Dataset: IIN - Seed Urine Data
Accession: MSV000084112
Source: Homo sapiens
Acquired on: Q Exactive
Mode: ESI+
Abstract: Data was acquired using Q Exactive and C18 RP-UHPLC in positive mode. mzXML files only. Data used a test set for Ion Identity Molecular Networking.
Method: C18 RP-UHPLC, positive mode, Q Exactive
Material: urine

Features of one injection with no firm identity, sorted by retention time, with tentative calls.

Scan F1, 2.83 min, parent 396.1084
• 71.0857|12% <C5H11+>
• 85.0285|5% <C4H5O2+>
• 95.0853|4%
• 97.1011|5% <C7H13+>
• 99.0804|28% <C6H11O+>
• 114.0664|6%
• 125.0959|12% <C8H13O+>
• 141.0187|4% <C6H5O4+>
• 143.1069|5% <C8H15O2+>
• 147.0916|2%
• 167.1068|27% <C10H15O2+>
• 183.1015|4%
• 185.1180|17% <C10H17O3+>
• 203.1098|4% <C10H19O2S+ loss of C6H4NNaO5>
• 203.1277|9% <C10H19O4+ loss of C6H4NNaO3S>
• 205.0134|4%
• 221.0791|6% <C10H14NaO4+ loss of C6H9NO3S>
• 235.1187|4%
• 236.1231|2%
• 291.1330|2%
• 316.1516|100% <C16H23NNaO4+ loss of SO3>
• 317.1549|7%
Likely formula C16H23NO7S ([M+Na]+, ion C16H23NNaO7S+). This ion alone may not settle the call. Estimated probability 0.87.

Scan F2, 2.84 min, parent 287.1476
• 61.0401|10%
• 79.0544|11% <C6H7+>
• 85.0285|11% <C4H5O2+>
• 87.0441|21% <C4H7O2+>
• 93.0699|10% <C7H9+ loss of C5H15NaO6>
• 101.0596|23% <C5H9O2+ loss of C7H15NaO4>
• 115.0392|10% <C5H7O3+ loss of C7H17NaO3>
• 121.0648|14% <C8H9O+ loss of C4H15NaO5>
• 123.0806|10% <C8H11O+ loss of C4H13NaO5>
• 129.0546|68% <C6H9O3+ loss of C6H15NaO3>
• 130.0497|10%
• 131.0856|10% <C10H11+ loss of C2H13NaO6>
• 167.0708|12% <C9H11O3+ loss of C3H13NaO3>
• 169.1008|13%
• 187.1117|19%
• 205.1223|12%
• 207.1018|27%
• 215.1066|15%
• 215.1257|22% <C9H20NaO4+ loss of C3H4O2>
• 233.1168|17%
• 251.1272|14%
• 287.1454|100% <precursor>
Likely formula C12H24O6 ([M+Na]+, ion C12H24NaO6+). A better scan would help confirm this. Estimated probability 0.79.
Candidates for C12H24O6 [M+Na]+, with the chance of each: 3-[2-[2-(2-propoxyethoxy)ethoxy]ethoxy]propanoic acid, CCCOCCOCCOCCOCCC(=O)O 8%; 2-hexoxy-6-(hydroxymethyl)oxane-3,4,5-triol, CCCCCCOC1OC(CO)C(O)C(O)C1O 3%; something else 89%

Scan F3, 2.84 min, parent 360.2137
• 74.0238|2%
• 86.0965|80% <C5H12N+>
• 121.1010|3%
• 132.1019|8% <C6H14NO2+>
• 141.0179|2%
• 149.0962|4% <C10H13O+>
• 153.0661|2%
• 155.1181|8% <C8H15N2O+>
• 183.1135|9% <C9H15N2O2+ loss of C7H15NO4>
• 184.0968|6% <C9H14NO3+ loss of C7H16N2O3>
• 201.1233|100% <C9H17N2O3+ loss of C7H13NO3>
• 202.1267|4%
• 229.1182|16% <C10H17N2O4+ loss of C6H13NO2>
• 255.1123|3%
• 273.1230|7%
• 283.1076|4%
• 301.1190|3%
[M+H]+ of C16H29N3O6; a weak lead is Asp-Ile-Ile, CCC(C)C(NC(=O)C(NC(=O)C(N)CC(=O)O)C(C)CC)C(=O)O or something close to it. Estimated probability 0.51.

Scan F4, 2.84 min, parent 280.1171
• 87.0441|5% <C4H7O2+ loss of C10H11NO3>
• 91.0541|2%
• 95.0854|3%
• 105.0700|4% <C8H9+ loss of C6H9NO5>
• 117.0700|3%
• 119.0854|3%
• 120.0807|13% <C8H10N+ loss of C6H8O5>
• 145.0284|26% <C9H5O2+ loss of C5H13NO3>
• 166.0859|5% <C9H12NO2+ loss of C5H6O3>
• 177.0546|100% <C10H9O3+ loss of C4H9NO2>
• 178.0578|4%
• 183.1165|3%
• 197.1324|4%
• 201.1273|2%
• 215.1427|3%
• 216.1017|10% <C13H14NO2+ loss of CH2O2 + H2O>
• 219.1382|6%
• 225.1279|4%
• 235.1080|3%
• 243.1376|9%
• 244.1412|3%
• 280.1194|3% <precursor>
Likely formula C14H17NO5 ([M+H]+, ion C14H18NO5+). Estimated probability 0.75.

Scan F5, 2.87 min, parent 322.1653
• 61.0401|24%
• 77.0057|82%
• 81.0700|31% <C6H9+>
• 85.0283|51% <C4H5O2+>
• 88.0393|100% <C3H6NO2+>
• 94.0320|83%
• 119.0491|25% <C8H7O+>
• 119.0855|40% <C9H11+>
• 121.1012|34% <C9H13+>
• 126.0218|53%
• 130.0497|91% <C5H8NO3+ loss of C12H16O2>
• 133.1010|38% <C10H13+ loss of C7H11NO5>
• 135.1168|35% <C10H15+ loss of C7H9NO5>
• 151.1119|20% <C10H15O+ loss of C7H9NO4>
• 161.0959|21% <C11H13O+ loss of C6H11NO4>
• 163.1116|29% <C11H15O+ loss of C6H9NO4>
• 179.1061|32% <C11H15O2+ loss of C6H9NO3>
• 181.1217|39% <C11H17O2+ loss of C6H7NO3>
• 245.1381|67% <C12H21O5+ loss of C5H3N>
• 286.1099|42%
• 304.1207|30%
• 322.1660|47% <precursor>
Best ion formula, uncertain: C17H24NO5+. A better scan would help confirm this. Estimated probability 0.72.
Candidates for C17H24NO5 [M+H]+, with the chance of each: COc1ccc(C=CC(=O)OC(CC(=O)O)C[N+](C)(C)C)cc1 17%; something else 83%

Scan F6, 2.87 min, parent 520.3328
• 84.0809|3%
• 87.0439|6% <C4H7O2+>
• 89.0596|100% <C4H9O2+>
• 95.0855|5% <C7H11+>
• 104.1032|3%
• 133.0858|61% <C6H13O3+>
• 141.0912|3%
• 177.1121|7% <C8H17O4+>
• 182.1179|4% <C10H16NO2+>
• 197.0805|32% <C10H13O4+>
• 217.1051|3%
• 233.8867|4%
• 235.0968|4% <C13H15O4+>
• 267.1219|24% <C14H19O5+>
• 273.1837|4%
• 283.1314|3%
• 285.1010|4%
• 293.1447|3%
Tentatively undecaethylene glycol, OCCOCCOCCOCCOCCOCCOCCOCCOCCOCCOCCO (C22H46O12, [M+NH4]+). Class: Organooxygen compounds. Estimated probability 0.59.
Candidates for C22H46O12 [M+NH4]+, with the chance of each: undecaethylene glycol, OCCOCCOCCOCCOCCOCCOCCOCCOCCOCCOCCO 59%; something else 41%

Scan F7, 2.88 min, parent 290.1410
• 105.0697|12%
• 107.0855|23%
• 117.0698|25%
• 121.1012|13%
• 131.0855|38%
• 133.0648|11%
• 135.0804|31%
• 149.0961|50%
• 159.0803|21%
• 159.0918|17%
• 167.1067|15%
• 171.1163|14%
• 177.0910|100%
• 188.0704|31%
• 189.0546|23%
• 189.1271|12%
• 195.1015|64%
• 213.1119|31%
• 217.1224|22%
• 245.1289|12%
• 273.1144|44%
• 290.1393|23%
Precursor loses NH3 to 273.1144. Fragments with one fitting formula: 171.1163 C13H15+, 159.0918 C10H11N2+, 131.0855 C10H11+, 121.1012 C9H13+, 117.0698 C9H9+, 107.0855 C8H11+, 105.0697 C8H9+. Possible markers: 159.0918 (tryptophan immonium). Candidate ion formulas, none certain: C13H24NO4S+ (75% of fragment height).

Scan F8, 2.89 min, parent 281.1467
• 78.0175|2%
• 85.0284|4% <C4H5O2+ loss of C8H17N2NaO2>
• 87.0439|2% <C4H7O2+ loss of C8H15N2NaO2>
• 97.0649|3% <C6H9O+ loss of C6H13N2NaO3>
• 98.0602|2% <C5H8NO+ loss of C7H14NNaO3>
• 110.0712|14%
• 120.0282|2% <C3H6NO4+ loss of C9H16NNa>
• 120.0808|6% <C8H10N+ loss of C4H12NNaO4>
• 123.0525|3% <C4H8N2NaO+ loss of C8H14O3>
• 148.0227|2%
• 151.0478|16% <C5H8N2NaO2+ loss of C7H14O2>
• 152.0318|16% <C5H7NNaO3+ loss of C7H15NO>
• 156.0768|7%
• 166.0863|2% <C9H12NO2+ loss of C3H10NNaO2>
• 169.0583|22% <C5H10N2NaO3+ loss of C7H12O>
• 174.0745|2% <C5H13NNaO4+ loss of C7H9N>
• 175.1231|3% <C11H15N2+ loss of CH7NaO4>
• 193.1337|4% <C11H17N2O+ loss of CH5NaO3>
• 216.1022|6%
• 235.1445|2%
• 264.1203|13% <C12H19NNaO4+ loss of NH3>
• 281.1466|100% <precursor>
[M+Na]+ of C12H22N2O4; probably Gln-C7:0, CCCCCCC(=O)NC(CCC(N)=O)C(=O)O or a near isomer. Class: Carboxylic acids and derivatives. Estimated probability 0.78.

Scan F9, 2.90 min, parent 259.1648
• 83.0604|14% <C4H7N2+ loss of C8H16O4>
• 84.0444|23% <C4H6NO+ loss of C8H17NO3>
• 95.0854|24% <C7H11+ loss of C5H12N2O4>
• 101.0709|8% <C4H9N2O+ loss of C8H14O3>
• 113.0959|3%
• 129.0657|39% <C5H9N2O2+ loss of C7H14O2>
• 130.0498|100% <C5H8NO3+ loss of C7H15NO>
• 130.1225|13% <C7H16NO+ loss of C5H7NO3>
• 131.0532|3%
• 147.0763|37% <C5H11N2O3+ loss of C7H12O>
• 242.1384|2%
• 259.1648|3% <precursor>
[M+H]+ of C12H22N2O4; a weak lead is 4-methylhexanoylglutamine, CCC(C)CCC(=O)NC(CCC(N)=O)C(=O)O or something close to it. Class: Carboxylic acids and derivatives. Estimated probability 0.53.
Candidates for C12H22N2O4 [M+H]+, with the chance of each: Gln-C7:0, CCCCCCC(=O)NC(CCC(N)=O)C(=O)O 30%; 4-methylhexanoylglutamine, CCC(C)CCC(=O)NC(CCC(N)=O)C(=O)O 14%; CC(C)CCCC(=O)NC(CCC(N)=O)C(=O)O (in silico) 4%; something else 52%

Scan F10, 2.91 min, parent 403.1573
• 85.0285|2%
• 121.1011|2%
• 135.1171|2%
• 141.0181|2%
• 145.1012|3%
• 149.0961|19% <C10H13O+>
• 153.0546|9% <C8H9O3+>
• 163.1117|8% <C11H15O+>
• 173.0962|2%
• 191.1065|14% <C12H15O2+>
• 191.1429|3%
• 209.1172|19% <C12H17O3+ loss of C4H11NaO7>
• 209.1514|3%
• 227.1255|100% <C10H20NaO4+ loss of C6H8O6>
• 228.1288|5%
• 328.1757|2%
• 403.1567|10% <precursor>
Best ion formula, uncertain: C16H28NaO10+. Estimated probability 0.56.

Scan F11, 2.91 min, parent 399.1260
• 61.0401|2%
• 70.0654|7%
• 109.1011|3%
• 116.0705|3%
• 126.0550|4%
• 130.0652|5%
• 133.1011|6% <C10H13+>
• 141.1273|11% <C9H17O+>
• 151.1118|4%
• 159.0917|7%
• 168.0656|6%
• 169.1223|28% <C10H17O2+>
• 170.0600|4%
• 170.1257|5%
• 182.1175|20%
• 187.1328|4% <C10H19O3+>
• 213.1234|10%
• 223.0942|100% <C10H16NaO4+ loss of C6H8O6>
• 224.0969|6%
• 224.1283|14%
• 239.1181|3%
• 256.1441|3%
Likely formula C16H24O10 ([M+Na]+, ion C16H24NaO10+). Estimated probability 0.81.

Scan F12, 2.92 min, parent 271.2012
• 55.0547|9% <C4H7+>
• 81.0700|19% <C6H9+ loss of C8H18N2O3>
• 83.0605|16% <C4H7N2+ loss of C10H20O3>
• 84.0444|20% <C4H6NO+ loss of C10H21NO2>
• 84.0808|85% <C5H10N+ loss of C9H17NO3>
• 85.0285|41% <C4H5O2+ loss of C10H22N2O>
• 97.1012|30% <C7H13+ loss of C7H14N2O3>
• 101.0709|9% <C4H9N2O+ loss of C10H18O2>
• 111.0803|5% <C7H11O+ loss of C7H16N2O2>
• 114.0662|11%
• 116.0705|6% <C5H10NO2+ loss of C9H17NO>
• 125.0961|14% <C8H13O+ loss of C6H14N2O2>
• 127.0866|5% <C6H11N2O+ loss of C8H16O2>
• 129.0657|55% <C5H9N2O2+ loss of C9H18O>
• 130.0499|100% <C5H8NO3+ loss of C9H19N>
• 130.0862|15% <C6H12NO2+ loss of C8H15NO>
• 142.1227|13% <C8H16NO+ loss of C6H11NO2>
• 147.0763|65% <C5H11N2O3+ loss of C9H16>
• 147.1126|7% <C6H15N2O2+ loss of C8H12O>
• 208.1696|28% <C13H22NO+ loss of CH5NO2>
• 213.1121|9%
• 271.2007|19% <precursor>
Best ion formula, uncertain: C14H27N2O3+. Estimated probability 0.51.

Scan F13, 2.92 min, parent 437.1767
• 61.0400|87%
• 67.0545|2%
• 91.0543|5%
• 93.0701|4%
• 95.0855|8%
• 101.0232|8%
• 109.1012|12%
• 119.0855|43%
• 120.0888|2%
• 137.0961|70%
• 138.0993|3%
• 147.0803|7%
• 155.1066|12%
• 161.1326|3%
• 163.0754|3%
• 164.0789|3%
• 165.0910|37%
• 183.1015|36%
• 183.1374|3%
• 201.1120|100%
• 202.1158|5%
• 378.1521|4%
Candidate ion formulas, none certain: C17H29N2O11+ (95% of fragment height). The first would be C17H28N2O11 as [M+H]+. If C17H29N2O11+: assigned ions: 201.1120 C10H17O4+, 183.1015 C10H15O3+, 165.0910 C10H13O2+, 155.1066 C9H15O2+, 147.0803 C10H11O+, 137.0961 C9H13O+, 119.0855 C9H11+, 109.1012 C8H13+, 101.0232 C4H5O3+, 95.0855 C7H11+, 93.0701 C7H9+, 91.0543 C7H7+.

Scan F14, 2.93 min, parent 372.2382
• 60.0812|12% <C3H10N+>
• 67.0545|4% <C5H7+>
• 81.0700|9% <C6H9+>
• 85.0284|16% <C4H5O2+>
• 85.0649|10% <C5H9O+>
• 87.0442|4% <C4H7O2+>
• 91.0542|8% <C7H7+>
• 93.0699|13% <C7H9+>
• 105.0698|8% <C8H9+>
• 107.0854|6% <C8H11+>
• 114.0660|4%
• 123.1167|7% <C9H15+>
• 133.1011|63% <C10H13+>
• 143.0940|5%
• 144.1019|7% <C7H14NO2+>
• 145.0496|4% <C6H9O4+>
• 151.1118|19% <C10H15O+>
• 169.1223|17% <C10H17O2+>
• 193.1221|7% <C12H17O2+ loss of C7H17NO4>
• 210.1482|5% <C12H20NO2+ loss of C7H14O4>
• 211.1329|4% <C12H19O3+ loss of C7H15NO3>
• 372.2382|100% <precursor>
Likely formula C19H33NO6 ([M+H]+, ion C19H34NO6+). A better scan would help confirm this. Estimated probability 0.78.

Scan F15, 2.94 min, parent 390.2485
• 57.0702|11% <C4H9+>
• 60.0812|21% <C3H10N+>
• 71.0859|12% <C5H11+>
• 81.0700|10% <C6H9+>
• 85.0285|59% <C4H5O2+>
• 114.0660|19%
• 119.0854|7% <C9H11+>
• 121.1011|10% <C9H13+>
• 123.1163|7% <C9H15+>
• 126.0219|9%
• 133.1009|12% <C10H13+>
• 135.1165|7% <C10H15+>
• 147.1166|31% <C11H15+>
• 149.0233|91% <C8H5O3+>
• 157.1009|9% <C12H13+>
• 165.1272|14% <C11H17O+>
• 167.0334|9% <C8H7O4+>
• 175.1118|15% <C12H15O+>
• 193.1227|17% <C12H17O2+ loss of C7H19NO5>
• 211.1327|10% <C12H19O3+ loss of C7H17NO4>
• 229.1427|20% <C12H21O4+ loss of C7H15NO3>
• 390.2479|100% <precursor>
Likely formula C19H35NO7 ([M+H]+, ion C19H36NO7+). Estimated probability 0.92.

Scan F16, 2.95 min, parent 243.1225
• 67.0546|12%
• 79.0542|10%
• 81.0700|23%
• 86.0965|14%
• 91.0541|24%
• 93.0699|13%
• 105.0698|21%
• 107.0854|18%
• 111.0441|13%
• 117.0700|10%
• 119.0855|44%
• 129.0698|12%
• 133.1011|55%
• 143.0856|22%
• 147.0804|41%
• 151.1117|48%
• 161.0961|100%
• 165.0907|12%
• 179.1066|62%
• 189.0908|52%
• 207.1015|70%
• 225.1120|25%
Precursor loses H2O to 225.1120, 2 H2O to 207.1015, 3 H2O to 189.0908, CH2O2 + H2O to 179.1066. Fragments with one fitting formula: 151.1117 C10H15O+, 133.1011 C10H13+, 119.0855 C9H11+, 111.0441 C6H7O2+, 107.0854 C8H11+, 105.0698 C8H9+, 93.0699 C7H9+, 91.0541 C7H7+, 86.0965 C5H12N+, 81.0700 C6H9+, 79.0542 C6H7+, 67.0546 C5H7+. Possible markers: 91.0541 (benzyl or tropylium).

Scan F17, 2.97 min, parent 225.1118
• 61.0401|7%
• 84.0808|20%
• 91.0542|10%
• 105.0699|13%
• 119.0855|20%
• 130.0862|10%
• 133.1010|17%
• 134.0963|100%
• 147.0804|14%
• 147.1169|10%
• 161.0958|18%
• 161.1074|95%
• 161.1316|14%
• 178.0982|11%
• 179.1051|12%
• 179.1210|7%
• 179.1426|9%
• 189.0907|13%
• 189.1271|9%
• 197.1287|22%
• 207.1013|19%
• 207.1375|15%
Precursor loses H2O to 207.1013, 2 H2O to 189.0907, CH2O2 + H2O to 161.0958. Fragments with one fitting formula: 161.1074 C10H13N2+, 147.1169 C11H15+, 134.0963 C9H12N+, 133.1010 C10H13+, 130.0862 C6H12NO2+, 119.0855 C9H11+, 105.0699 C8H9+, 91.0542 C7H7+, 84.0808 C5H10N+. Possible markers: 84.0808 (lysine or pipecolate immonium).

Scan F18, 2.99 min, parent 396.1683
• 61.0110|5% <C2H5S+>
• 83.0856|5% <C6H11+>
• 85.0284|5% <C4H5O2+>
• 97.1011|19% <C7H13+>
• 107.0854|2%
• 113.0232|2%
• 115.0575|5% <C6H11S+>
• 125.0960|35% <C8H13O+>
• 141.0181|3%
• 143.1066|14% <C8H15O2+>
• 203.1099|100% <C10H19O2S+ loss of C6H11NO6>
• 204.1132|5%
• 220.1366|26% <C10H22NO2S+ loss of C6H8O6>
• 379.1418|2%
• 396.1687|2% <precursor>
Best ion formula, uncertain: C16H30NO8S+. Estimated probability 0.78.

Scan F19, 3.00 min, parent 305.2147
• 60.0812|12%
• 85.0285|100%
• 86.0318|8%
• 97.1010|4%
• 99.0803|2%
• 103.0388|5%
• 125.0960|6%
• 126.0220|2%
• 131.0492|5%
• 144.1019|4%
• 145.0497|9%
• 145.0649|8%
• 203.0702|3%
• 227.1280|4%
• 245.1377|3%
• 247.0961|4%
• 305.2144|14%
Tentatively the lipid CAR 8:0;O (C15H29NO5, [M+H]+). The selected precursor is its M+1 isotope peak. Estimated probability 0.61.

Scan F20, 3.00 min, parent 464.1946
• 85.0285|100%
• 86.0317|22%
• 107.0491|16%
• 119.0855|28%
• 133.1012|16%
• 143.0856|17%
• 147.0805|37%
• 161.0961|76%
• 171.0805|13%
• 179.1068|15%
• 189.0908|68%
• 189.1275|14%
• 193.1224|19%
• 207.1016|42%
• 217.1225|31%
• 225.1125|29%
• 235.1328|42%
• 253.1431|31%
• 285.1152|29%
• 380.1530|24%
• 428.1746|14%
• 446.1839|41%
Precursor loses H2O to 446.1839, 2 H2O to 428.1746. Candidate ion formulas, none certain: C20H34NO9S+ (96% of fragment height). If C20H34NO9S+: peaks explained: 446.1839 C20H32NO8S+, 428.1746 C20H30NO7S+, 380.1530 C19H26NO5S+, 285.1152 C14H21O4S+, 253.1431 C14H21O4+, 235.1328 C14H19O3+, 225.1125 C12H17O4+, 217.1225 C14H17O2+, 207.1016 C12H15O3+, 193.1224 C12H17O2+, 189.1275 C13H17O+, 189.0908 C12H13O2+, 179.1068 C11H15O2+, 171.0805 C12H11O+, 161.0961 C11H13O+, 147.0805 C10H11O+, 143.0856 C11H11+, 133.1012 C10H13+, 119.0855 C9H11+, 107.0491 C7H7O+, 85.0285 C4H5O2+.

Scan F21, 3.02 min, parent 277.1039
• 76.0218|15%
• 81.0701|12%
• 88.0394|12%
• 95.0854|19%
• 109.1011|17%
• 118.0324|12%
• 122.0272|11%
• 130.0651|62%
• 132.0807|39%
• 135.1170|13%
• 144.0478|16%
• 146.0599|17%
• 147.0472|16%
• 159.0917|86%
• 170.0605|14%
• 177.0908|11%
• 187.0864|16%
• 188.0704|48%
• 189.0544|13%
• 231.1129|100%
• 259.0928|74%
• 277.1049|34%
Composition C13H18NaO5+; not identified further. A better scan would help confirm this. Much of the strong signal is not assigned to this ion.

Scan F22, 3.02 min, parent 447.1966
• 55.0547|7% <C4H7+>
• 69.0337|3%
• 83.0604|14% <C4H7N2+>
• 83.0856|4%
• 84.0445|36% <C4H6NO+>
• 85.0285|11% <C4H5O2+>
• 97.1011|16% <C7H13+>
• 101.0709|23% <C4H9N2O+>
• 125.0960|39% <C8H13O+>
• 129.0657|43% <C5H9N2O2+>
• 130.0498|100% <C5H8NO3+>
• 141.0183|4%
• 142.1227|20% <C8H16NO+>
• 147.0763|39% <C5H11N2O3+>
• 162.1123|6% <C7H16NO3+>
• 199.1119|3%
• 217.1222|8% <C14H17O2+>
• 253.1549|8% <C13H21N2O3+ loss of C6H10O7>
• 254.1379|9% <C13H20NO4+ loss of C6H11NO6>
• 271.1649|30% <C13H23N2O4+ loss of C6H8O6>
• 286.2011|3%
• 288.0713|4%
Likely formula C19H30N2O10 ([M+H]+, ion C19H31N2O10+). Class: Carboxylic acids and derivatives. Estimated probability 0.82.
